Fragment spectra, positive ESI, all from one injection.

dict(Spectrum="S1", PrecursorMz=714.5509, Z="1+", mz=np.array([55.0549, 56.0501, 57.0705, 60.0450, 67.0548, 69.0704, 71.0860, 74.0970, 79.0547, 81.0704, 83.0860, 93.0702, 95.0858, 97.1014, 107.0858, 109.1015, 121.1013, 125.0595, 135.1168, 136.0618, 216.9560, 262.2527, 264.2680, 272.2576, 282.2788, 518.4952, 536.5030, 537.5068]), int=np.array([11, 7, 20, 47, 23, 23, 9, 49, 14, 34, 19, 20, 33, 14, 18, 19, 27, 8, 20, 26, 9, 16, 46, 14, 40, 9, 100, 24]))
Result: Tentatively the lipid HexCer 34:2;O3 (C40H75NO9, [M+H]+). This scan alone may not settle the call. (p = 0.62). Retention 11.3 min.
Peaks:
- 536.5030 C34H66NO3+
- 518.4952 C34H64NO2+
- 282.2788 C18H36NO+
- 264.2680 C18H34N+
- 262.2527 C18H32N+
- 125.0595 C7H9O2+
- 109.1015 C8H13+
- 107.0858 C8H11+
- 97.1014 C7H13+
- 95.0858 C7H11+
- 93.0702 C7H9+
- 83.0860 C6H11+
- 81.0704 C6H9+
- 79.0547 C6H7+
- 74.0970 C4H12N+
- 71.0860 C5H11+
- 69.0704 C5H9+
- 67.0548 C5H7+
- 60.0450 C2H6NO+
- 57.0705 C4H9+
- 56.0501 C3H6N+
- 55.0549 C4H7+

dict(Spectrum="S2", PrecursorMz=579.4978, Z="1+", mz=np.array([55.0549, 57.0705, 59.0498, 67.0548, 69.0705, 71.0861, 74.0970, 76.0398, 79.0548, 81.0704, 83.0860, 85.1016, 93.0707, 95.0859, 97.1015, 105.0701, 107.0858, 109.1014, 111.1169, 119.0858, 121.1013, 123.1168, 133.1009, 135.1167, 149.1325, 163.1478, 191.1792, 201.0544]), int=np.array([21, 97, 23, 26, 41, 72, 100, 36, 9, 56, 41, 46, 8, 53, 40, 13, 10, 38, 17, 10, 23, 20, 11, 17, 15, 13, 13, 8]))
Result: By mass alone: 163.1478 C12H19+, 149.1325 C11H17+, 119.0858 C9H11+, 111.1169 C8H15+, 109.1014 C8H13+, 107.0858 C8H11+, 105.0701 C8H9+, 97.1015 C7H13+, 95.0859 C7H11+, 85.1016 C6H13+, 83.0860 C6H11+, 79.0548 C6H7+, 76.0398 C2H6NO2+. Retention 11.3 min.

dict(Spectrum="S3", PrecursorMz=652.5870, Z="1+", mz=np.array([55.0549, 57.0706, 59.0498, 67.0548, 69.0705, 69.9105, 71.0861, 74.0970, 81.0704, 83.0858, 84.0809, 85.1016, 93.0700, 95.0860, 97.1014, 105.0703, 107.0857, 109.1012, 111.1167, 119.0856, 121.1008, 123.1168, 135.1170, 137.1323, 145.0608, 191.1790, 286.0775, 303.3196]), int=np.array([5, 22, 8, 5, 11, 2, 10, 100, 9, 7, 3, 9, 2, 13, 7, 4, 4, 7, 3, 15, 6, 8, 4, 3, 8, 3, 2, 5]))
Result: Tentative formulas, best first: C40H78NO5+ (score 0.68, explains 59%). Assuming C40H78NO5+: main product ions: 119.0856 C9H11+, 109.1012 C8H13+, 107.0857 C8H11+, 97.1014 C7H13+, 95.0860 C7H11+, 85.1016 C6H13+, 83.0858 C6H11+, 81.0704 C6H9+, 71.0861 C5H11+, 69.0705 C5H9+, 67.0548 C5H7+, 59.0498 C3H7O+, 57.0706 C4H9+, 55.0549 C4H7+. Retention 11.3 min.

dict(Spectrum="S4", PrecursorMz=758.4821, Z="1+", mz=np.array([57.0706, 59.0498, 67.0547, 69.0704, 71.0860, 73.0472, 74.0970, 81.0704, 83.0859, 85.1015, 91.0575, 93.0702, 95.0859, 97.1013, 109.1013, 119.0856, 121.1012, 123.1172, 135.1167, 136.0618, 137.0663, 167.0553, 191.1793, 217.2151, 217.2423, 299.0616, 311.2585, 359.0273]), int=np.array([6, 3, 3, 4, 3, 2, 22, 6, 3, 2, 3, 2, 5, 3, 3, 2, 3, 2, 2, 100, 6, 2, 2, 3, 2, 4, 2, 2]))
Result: By mass alone: 136.0618 C5H6N5+, 95.0859 C7H11+, 81.0704 C6H9+. Retention 11.3 min.

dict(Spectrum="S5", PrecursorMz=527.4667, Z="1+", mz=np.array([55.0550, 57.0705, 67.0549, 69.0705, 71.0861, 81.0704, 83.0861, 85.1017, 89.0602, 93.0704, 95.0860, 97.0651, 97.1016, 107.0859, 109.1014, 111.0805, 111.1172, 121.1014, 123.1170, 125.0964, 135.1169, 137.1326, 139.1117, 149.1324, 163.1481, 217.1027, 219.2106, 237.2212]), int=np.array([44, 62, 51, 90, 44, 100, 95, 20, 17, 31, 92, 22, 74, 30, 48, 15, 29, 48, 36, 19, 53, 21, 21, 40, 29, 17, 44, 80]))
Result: Ion C32H63O5+, likely [M+H]+ of C32H62O5; structure open. (p = 0.88). Retention 11.3 min.
Possible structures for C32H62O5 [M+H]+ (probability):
- 16-(16-hydroxyhexadecanoyloxy)hexadecanoic acid, O=C(O)CCCCCCCCCCCCCCCOC(=O)CCCCCCCCCCCCCCCO, p=31%
- 16-hydroxyhexadecanoyl 16-hydroxyhexadecanoate, O=C(CCCCCCCCCCCCCCCO)OC(=O)CCCCCCCCCCCCCCCO, p=5%
- something else, p=64%
Peaks:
- 237.2212 C16H29O+
- 219.2106 C16H27+
- 163.1481 C12H19+
- 149.1324 C11H17+
- 139.1117 C9H15O+
- 137.1326 C10H17+
- 125.0964 C8H13O+
- 111.1172 C8H15+
- 111.0805 C7H11O+
- 109.1014 C8H13+
- 107.0859 C8H11+
- 97.1016 C7H13+
- 97.0651 C6H9O+
- 95.0860 C7H11+
- 93.0704 C7H9+
- 85.1017 C6H13+
- 83.0861 C6H11+
- 81.0704 C6H9+
- 71.0861 C5H11+
- 69.0705 C5H9+
- 67.0549 C5H7+
- 57.0705 C4H9+
- 55.0550 C4H7+

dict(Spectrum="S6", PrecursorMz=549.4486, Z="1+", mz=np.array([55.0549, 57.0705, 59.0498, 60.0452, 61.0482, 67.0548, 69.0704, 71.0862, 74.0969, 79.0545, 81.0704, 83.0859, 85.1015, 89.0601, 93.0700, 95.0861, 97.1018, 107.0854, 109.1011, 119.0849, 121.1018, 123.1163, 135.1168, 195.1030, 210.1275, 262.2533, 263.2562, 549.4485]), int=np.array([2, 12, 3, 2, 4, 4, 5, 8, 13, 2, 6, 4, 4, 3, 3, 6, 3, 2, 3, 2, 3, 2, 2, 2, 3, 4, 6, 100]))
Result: Ion C32H62NaO5+, likely [M+Na]+ of C32H62O5; structure open. This ion alone may not settle the call. (p = 0.86). Retention 11.3 min.
Peaks:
- 549.4485 precursor
- 119.0849 C9H11+
- 109.1011 C8H13+
- 107.0854 C8H11+
- 97.1018 C7H13+
- 95.0861 C7H11+
- 93.0700 C7H9+
- 85.1015 C6H13+
- 83.0859 C6H11+
- 81.0704 C6H9+
- 79.0545 C6H7+
- 71.0862 C5H11+
- 69.0704 C5H9+
- 67.0548 C5H7+
- 59.0498 C3H7O+
- 57.0705 C4H9+
- 55.0549 C4H7+

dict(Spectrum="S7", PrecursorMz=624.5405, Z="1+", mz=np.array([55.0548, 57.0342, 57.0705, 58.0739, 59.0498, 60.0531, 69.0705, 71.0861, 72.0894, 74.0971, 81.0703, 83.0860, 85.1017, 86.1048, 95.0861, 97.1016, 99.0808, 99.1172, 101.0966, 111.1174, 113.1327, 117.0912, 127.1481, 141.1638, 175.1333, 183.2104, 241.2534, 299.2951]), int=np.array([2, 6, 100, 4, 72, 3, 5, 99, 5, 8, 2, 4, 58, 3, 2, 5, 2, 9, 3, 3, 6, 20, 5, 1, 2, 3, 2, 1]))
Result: Tentative composition C34H74NO8+. (p = 0.70). Retention 11.3 min.
Possible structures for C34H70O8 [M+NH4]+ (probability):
- CCCCCCCCCCCCCCCOCC(C)OCC(C)OCC(C)OCC(C)OCC(C)OCCOCCO, p=6%
- CCCCCCCCCCCCCOCC(C)OCC(C)OCC(C)OCC(C)OCC(C)OCC(C)OCC(C)O (in silico), p=6%
- CCCCCCCCCCCCCCCCOCC(C)OCC(C)OCC(C)OCC(C)OCCOCCOCCO (in silico), p=5%
- something else, p=83%
Peaks:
- 127.1481 C9H19+
- 117.0912 C6H13O2+
- 113.1327 C8H17+
- 99.1172 C7H15+
- 97.1016 C7H13+
- 85.1017 C6H13+
- 71.0861 C5H11+
- 69.0705 C5H9+
- 59.0498 C3H7O+
- 57.0705 C4H9+
- 57.0342 C3H5O+

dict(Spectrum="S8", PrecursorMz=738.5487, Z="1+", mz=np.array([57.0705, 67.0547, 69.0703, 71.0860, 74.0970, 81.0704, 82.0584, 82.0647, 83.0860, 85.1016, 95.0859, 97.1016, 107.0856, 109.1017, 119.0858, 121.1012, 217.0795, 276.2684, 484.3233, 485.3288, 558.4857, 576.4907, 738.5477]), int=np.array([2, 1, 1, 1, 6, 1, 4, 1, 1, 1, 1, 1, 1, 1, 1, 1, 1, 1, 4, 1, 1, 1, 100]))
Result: Tentative composition C40H77NNaO9+. This ion alone may not settle the call. (p = 0.74). Retention 11.3 min.
Peaks:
- 738.5477 precursor
- 558.4857 C34H65NNaO3+
- 276.2684 C19H34N+
- 119.0858 C9H11+
- 109.1017 C8H13+
- 107.0856 C8H11+
- 97.1016 C7H13+
- 95.0859 C7H11+
- 85.1016 C6H13+
- 83.0860 C6H11+
- 82.0647 C5H8N+
- 81.0704 C6H9+
- 74.0970 C4H12N+
- 71.0860 C5H11+
- 69.0703 C5H9+
- 67.0547 C5H7+
- 57.0705 C4H9+

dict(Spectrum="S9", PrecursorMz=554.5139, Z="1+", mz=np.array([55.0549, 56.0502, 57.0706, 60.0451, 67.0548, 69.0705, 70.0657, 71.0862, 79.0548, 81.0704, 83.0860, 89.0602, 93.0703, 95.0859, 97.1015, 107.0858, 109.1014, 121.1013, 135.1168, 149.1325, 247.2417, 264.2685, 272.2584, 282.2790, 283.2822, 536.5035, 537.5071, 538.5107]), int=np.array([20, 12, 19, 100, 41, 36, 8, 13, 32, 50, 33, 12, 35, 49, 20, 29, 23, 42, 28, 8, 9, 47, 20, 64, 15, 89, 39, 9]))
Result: Ion C34H68NO4+, likely [M+H]+ of C34H67NO4; structure open. (p = 0.98). Retention 11.3 min.
Peaks:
- 536.5035 C34H66NO3+ (H2O lost)
- 282.2790 C18H36NO+
- 272.2584 C16H34NO2+
- 264.2685 C18H34N+
- 247.2417 C18H31+
- 149.1325 C11H17+
- 109.1014 C8H13+
- 107.0858 C8H11+
- 97.1015 C7H13+
- 95.0859 C7H11+
- 93.0703 C7H9+
- 83.0860 C6H11+
- 81.0704 C6H9+
- 79.0548 C6H7+
- 71.0862 C5H11+
- 70.0657 C4H8N+
- 69.0705 C5H9+
- 67.0548 C5H7+
- 60.0451 C2H6NO+
- 57.0706 C4H9+
- 56.0502 C3H6N+
- 55.0549 C4H7+

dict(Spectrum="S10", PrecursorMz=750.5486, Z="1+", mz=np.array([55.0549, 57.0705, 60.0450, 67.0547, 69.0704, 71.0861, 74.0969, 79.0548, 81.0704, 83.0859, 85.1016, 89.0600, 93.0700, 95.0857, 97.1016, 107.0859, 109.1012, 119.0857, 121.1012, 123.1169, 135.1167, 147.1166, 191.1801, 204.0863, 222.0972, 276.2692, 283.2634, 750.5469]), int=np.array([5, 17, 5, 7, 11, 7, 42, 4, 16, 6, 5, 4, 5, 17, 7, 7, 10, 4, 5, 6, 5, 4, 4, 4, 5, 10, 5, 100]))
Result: Tentatively the lipid HexCer 35:2;O3 (C41H77NO9, [M+Na]+). This scan alone may not settle the call. (p = 0.67). Retention 11.3 min.
Peaks:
- 750.5469 precursor
- 283.2634 C18H35O2+
- 276.2692 C19H34N+
- 222.0972 C8H16NO6+
- 204.0863 C8H14NO5+
- 191.1801 C14H23+
- 119.0857 C9H11+
- 109.1012 C8H13+
- 107.0859 C8H11+
- 97.1016 C7H13+
- 95.0857 C7H11+
- 93.0700 C7H9+
- 85.1016 C6H13+
- 83.0859 C6H11+
- 81.0704 C6H9+
- 79.0548 C6H7+
- 74.0969 C4H12N+
- 71.0861 C5H11+
- 69.0704 C5H9+
- 67.0547 C5H7+
- 60.0450 C2H6NO+
- 57.0705 C4H9+
- 55.0549 C4H7+

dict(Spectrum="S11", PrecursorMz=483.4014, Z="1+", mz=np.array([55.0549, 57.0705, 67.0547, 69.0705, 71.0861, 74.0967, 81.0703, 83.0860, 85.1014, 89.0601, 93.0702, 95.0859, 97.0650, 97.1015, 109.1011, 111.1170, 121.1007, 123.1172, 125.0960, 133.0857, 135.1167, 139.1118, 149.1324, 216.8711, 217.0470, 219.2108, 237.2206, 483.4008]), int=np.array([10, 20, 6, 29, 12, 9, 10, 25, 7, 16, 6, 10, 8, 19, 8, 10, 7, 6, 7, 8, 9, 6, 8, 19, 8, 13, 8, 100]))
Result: By mass alone: 149.1324 C11H17+, 139.1118 C9H15O+, 125.0960 C8H13O+, 111.1170 C8H15+, 109.1011 C8H13+, 97.1015 C7H13+, 97.0650 C6H9O+, 95.0859 C7H11+, 93.0702 C7H9+, 89.0601 C4H9O2+, 85.1014 C6H13+, 83.0860 C6H11+, 81.0703 C6H9+, 74.0967 C4H12N+, 67.0547 C5H7+. Retention 11.4 min.

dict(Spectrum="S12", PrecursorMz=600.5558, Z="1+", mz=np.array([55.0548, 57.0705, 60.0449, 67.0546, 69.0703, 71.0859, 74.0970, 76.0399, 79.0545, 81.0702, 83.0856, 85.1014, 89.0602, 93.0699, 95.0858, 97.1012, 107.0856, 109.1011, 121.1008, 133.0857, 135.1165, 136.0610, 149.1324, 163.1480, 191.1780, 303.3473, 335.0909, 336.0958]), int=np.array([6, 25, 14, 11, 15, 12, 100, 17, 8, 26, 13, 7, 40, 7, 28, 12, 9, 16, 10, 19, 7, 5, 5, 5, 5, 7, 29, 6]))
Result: Tentative composition C36H74NO5+. This ion alone may not settle the call. (p = 0.61). Retention 11.4 min.
Peaks:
- 163.1480 C12H19+
- 149.1324 C11H17+
- 136.0610 C4H10NO4+
- 109.1011 C8H13+
- 107.0856 C8H11+
- 97.1012 C7H13+
- 95.0858 C7H11+
- 93.0699 C7H9+
- 85.1014 C6H13+
- 83.0856 C6H11+
- 81.0702 C6H9+
- 79.0545 C6H7+
- 76.0399 C2H6NO2+
- 74.0970 C4H12N+
- 71.0859 C5H11+
- 69.0703 C5H9+
- 67.0546 C5H7+
- 60.0449 C2H6NO+
- 57.0705 C4H9+
- 55.0548 C4H7+

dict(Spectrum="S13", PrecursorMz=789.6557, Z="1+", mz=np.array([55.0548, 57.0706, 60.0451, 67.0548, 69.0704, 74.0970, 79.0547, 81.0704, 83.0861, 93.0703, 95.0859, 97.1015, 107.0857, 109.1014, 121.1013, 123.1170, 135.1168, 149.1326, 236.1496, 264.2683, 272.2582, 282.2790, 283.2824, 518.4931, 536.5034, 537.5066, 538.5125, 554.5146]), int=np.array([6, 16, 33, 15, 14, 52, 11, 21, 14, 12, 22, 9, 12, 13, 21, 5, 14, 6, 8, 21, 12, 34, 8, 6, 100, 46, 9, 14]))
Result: By mass alone: 149.1326 C11H17+, 109.1014 C8H13+, 107.0857 C8H11+, 97.1015 C7H13+, 95.0859 C7H11+, 93.0703 C7H9+, 83.0861 C6H11+, 81.0704 C6H9+, 79.0547 C6H7+. Retention 11.4 min.

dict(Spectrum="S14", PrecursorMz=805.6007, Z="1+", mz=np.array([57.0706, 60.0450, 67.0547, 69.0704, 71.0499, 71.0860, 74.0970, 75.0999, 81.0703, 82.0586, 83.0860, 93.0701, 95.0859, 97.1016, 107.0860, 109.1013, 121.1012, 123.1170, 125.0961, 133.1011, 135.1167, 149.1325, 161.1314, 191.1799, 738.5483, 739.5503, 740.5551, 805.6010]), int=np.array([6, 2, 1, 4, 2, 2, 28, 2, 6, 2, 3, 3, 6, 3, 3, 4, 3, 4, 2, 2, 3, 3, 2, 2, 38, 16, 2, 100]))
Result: Tentative composition C42H86NaO12+. This ion alone may not settle the call. Retention 11.4 min.

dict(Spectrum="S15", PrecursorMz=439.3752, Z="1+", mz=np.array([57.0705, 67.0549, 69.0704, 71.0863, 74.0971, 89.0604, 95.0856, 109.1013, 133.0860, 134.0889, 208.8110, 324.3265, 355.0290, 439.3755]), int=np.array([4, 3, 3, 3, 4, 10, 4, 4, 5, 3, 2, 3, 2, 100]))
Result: By mass alone: 109.1013 C8H13+, 95.0856 C7H11+, 69.0704 C5H9+. Retention 11.4 min.

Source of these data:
Source given for the study: environmental samples
Instrument: Q Exactive HF
Preparation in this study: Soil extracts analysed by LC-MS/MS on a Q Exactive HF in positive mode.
Sample: method: positive mode LC-MS/MS, Q Exactive HF; setting: forest; material: forest soil
Dataset: Tuebingen Forest Soil Meta-Metabolome
